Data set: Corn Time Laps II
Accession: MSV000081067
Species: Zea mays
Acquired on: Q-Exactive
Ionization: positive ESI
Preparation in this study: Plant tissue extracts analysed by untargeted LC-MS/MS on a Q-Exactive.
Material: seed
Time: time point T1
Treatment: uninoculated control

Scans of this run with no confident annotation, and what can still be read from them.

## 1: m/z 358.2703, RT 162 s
86.0964 (1000) (C5H12N+);
199.1803 (595) (C11H23N2O+);
227.1755 (220) (C12H23N2O2+);
245.1852 (86) (C12H25N2O3+)
Assignment: C18H36N3O4+; most likely C18H35N3O4 as [M+H]+. No structure assigned.
Candidates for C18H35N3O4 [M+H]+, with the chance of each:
- Leu-leu-leu, CC(C)CC(N)C(=O)NC(CC(C)C)C(=O)NC(CC(C)C)C(=O)O 15%
- Ile-Ile-Ile, CCC(C)C(N)C(=O)NC(C(=O)NC(C(=O)O)C(C)CC)C(C)CC 4%
- other 81%

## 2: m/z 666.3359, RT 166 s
84.0445 (83) (C4H6NO+);
86.0964 (1000) (C5H12N+);
101.0709 (163) (C4H9N2O+);
116.0704 (499) (C5H10NO2+);
120.0806 (516) (C8H10N+);
128.1070 (606) (C7H14NO+);
129.0657 (70) (C5H9N2O2+);
147.0440 (82) (C9H7O2+);
164.1074 (86) (C10H14NO+);
177.0549 (208) (C10H9O3+);
183.1485 (68) (C10H19N2O+);
191.1181 (81) (C11H15N2O+);
194.1184 (61) (C11H16NO2+);
199.1808 (64) (C11H23N2O+);
207.0627 (62);
212.1279 (440) (C11H18NO3+);
230.1383 (87) (C11H20NO4+);
241.1904 (554) (C13H25N2O2+);
244.1291 (186) (C10H18N3O4+);
263.1396 (298) (C14H19N2O3+);
269.1862 (523) (C14H25N2O3+);
277.1906 (281) (C16H25N2O2+);
305.1851 (212) (C17H25N2O3+);
325.2138 (360) (C17H29N2O4+);
384.2480 (57) (C19H34N3O5+);
420.2508 (89);
532.4407 (53);
639.1449 (49)
Assignment: Ion formula probably C31H48N5O11+. This scan alone may not settle the call.

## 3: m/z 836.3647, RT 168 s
81.0338 (21);
86.0965 (21);
119.0491 (54) (C8H7O+);
121.0282 (107) (C7H5O2+);
145.0283 (174) (C9H5O2+);
147.0438 (174) (C9H7O2+);
175.0390 (312) (C10H7O3+);
177.0544 (646) (C10H9O3+);
204.1025 (93) (C12H14NO2+);
207.0652 (1000) (C11H11O4+);
233.1291 (24);
234.1120 (418) (C13H16NO3+);
251.1393 (25);
265.0688 (27);
275.1735 (21);
292.2026 (74) (C16H26N3O2+);
304.2021 (23);
305.1839 (61);
322.2140 (99);
351.1075 (63) (C17H19O8+);
369.1172 (24);
468.2494 (105) (C26H34N3O5+);
690.3223 (99) (C34H48N3O12+);
836.3602 (290) (precursor)
Assignment: Ion formula probably C43H54N3O14+. This scan alone may not settle the call.

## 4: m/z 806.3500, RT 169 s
86.0964 (25);
117.0330 (27);
119.0492 (70) (C8H7O+);
145.0282 (213) (C9H5O2+);
147.0441 (539) (C9H7O2+);
175.0390 (84) (C10H7O3+);
177.0546 (1000) (C10H9O3+);
203.1185 (27);
204.1022 (269) (C12H14NO2+);
207.0652 (219) (C11H11O4+);
218.1181 (25);
234.1124 (482) (C13H16NO3+);
251.1388 (41) (C13H19N2O3+);
274.1891 (28);
275.1750 (28);
292.2011 (151) (C16H26N3O2+);
304.1991 (23);
318.8575 (21);
321.0953 (22);
322.2130 (83) (C17H28N3O3+);
389.2870 (21);
468.2484 (167) (C26H34N3O5+);
572.2111 (30);
643.2896 (39);
660.3135 (221);
710.6659 (20);
763.0465 (20);
806.3488 (415) (precursor)
Assignment: C42H52N3O13+; most likely C42H51N3O13 as [M+H]+. No structure assigned. This scan alone may not settle the call.

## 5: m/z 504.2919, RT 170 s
86.0965 (1000) (C5H12N+);
106.1150 (29);
114.0911 (40) (C6H12NO+);
116.0705 (545) (C5H10NO2+);
128.1069 (860) (C7H14NO+);
130.0863 (433) (C6H12NO2+);
164.1073 (30);
177.0548 (54) (C10H9O3+);
194.1185 (49) (C11H16NO2+);
199.1808 (181) (C11H23N2O+);
212.1281 (310) (C11H18NO3+);
213.1965 (144) (C12H25N2O+);
227.1751 (229) (C12H23N2O2+);
229.1545 (53) (C11H21N2O3+);
230.1385 (240) (C11H20NO4+);
241.1910 (801) (C13H25N2O2+);
248.1491 (135) (C11H22NO5+);
255.1710 (117) (C13H23N2O3+);
269.1850 (572) (C14H25N2O3+);
277.1918 (52) (C16H25N2O2+);
305.1841 (61);
315.9004 (28);
317.1825 (32);
325.2127 (152) (C17H29N2O4+);
353.2079 (34);
384.2494 (114) (C19H34N3O5+);
419.1397 (33);
468.2720 (37)
Assignment: C23H42N3O9+; most likely C23H41N3O9 as [M+H]+. No structure assigned.

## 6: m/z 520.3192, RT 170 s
86.0965 (1000) (C5H12N+);
98.0600 (89) (C5H8NO+);
110.0712 (313) (C5H8N3+);
120.0807 (97) (C8H10N+);
126.0549 (47) (C6H8NO2+);
131.1180 (135) (C6H15N2O+);
150.0915 (144) (C9H12NO+);
164.1070 (218) (C10H14NO+);
180.1019 (51) (C10H14NO2+);
183.1492 (96) (C10H19N2O+);
194.1173 (130) (C11H16NO2+);
198.1119 (170) (C10H16NO3+);
212.1281 (139) (C11H18NO3+);
216.1229 (115) (C10H18NO4+);
225.1237 (98) (C11H17N2O3+);
230.1389 (409) (C11H20NO4+);
242.1505 (278) (C11H20N3O3+);
263.1750 (822) (C15H23N2O2+);
279.1697 (45) (C15H23N2O3+);
291.1701 (360);
293.1853 (259);
303.1697 (50);
311.1955 (199) (C16H27N2O4+);
321.1810 (148);
339.1934 (50);
373.1792 (180);
436.2802 (416) (C23H38N3O5+ (loss of CH8O4));
466.2920 (145) (C24H40N3O6+ (loss of 3 H2O))
Assignment: Ion formula probably C24H46N3O9+. Another ion of the same compound would help confirm this.

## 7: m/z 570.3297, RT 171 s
86.0965 (238) (C5H12N+);
98.0600 (169) (C5H8NO+);
120.0810 (31);
126.0549 (222) (C6H8NO2+);
146.0602 (29);
167.1179 (54) (C9H15N2O+);
178.0860 (36);
183.1492 (375) (C10H19N2O+);
195.1128 (115) (C10H15N2O2+);
211.1440 (257) (C11H19N2O2+);
247.1120 (33);
263.1386 (639) (C14H19N2O3+);
308.1958 (76) (C16H26N3O3+);
360.1917 (1000) (C19H26N3O4+);
457.2443 (324) (C24H33N4O5+);
570.3293 (193) (precursor)
Assignment: C30H44N5O6+; most likely C30H43N5O6 as [M+H]+. No structure assigned.
Candidates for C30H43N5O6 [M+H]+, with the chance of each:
- CC(C)CC(N)C(=O)N1CCCC1C(=O)N1CCCC1C(=O)N1CCCC1C(=O)NC(Cc1ccccc1)C(=O)O 30%
- CCC(C)C(N)C(=O)N1CCCC1C(=O)N1CCCC1C(=O)N1CCCC1C(=O)NC(Cc1ccccc1)C(=O)O (in silico) 7%
- other 63%

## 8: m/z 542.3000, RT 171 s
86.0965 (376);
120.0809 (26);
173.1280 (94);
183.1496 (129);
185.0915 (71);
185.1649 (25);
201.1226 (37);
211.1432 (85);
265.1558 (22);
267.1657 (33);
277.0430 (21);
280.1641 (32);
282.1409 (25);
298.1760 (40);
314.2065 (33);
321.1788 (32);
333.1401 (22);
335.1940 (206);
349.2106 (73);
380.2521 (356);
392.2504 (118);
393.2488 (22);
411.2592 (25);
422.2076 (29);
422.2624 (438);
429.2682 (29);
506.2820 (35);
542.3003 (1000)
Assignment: By mass alone: 120.0809 C8H10N+, 86.0965 C5H12N+.
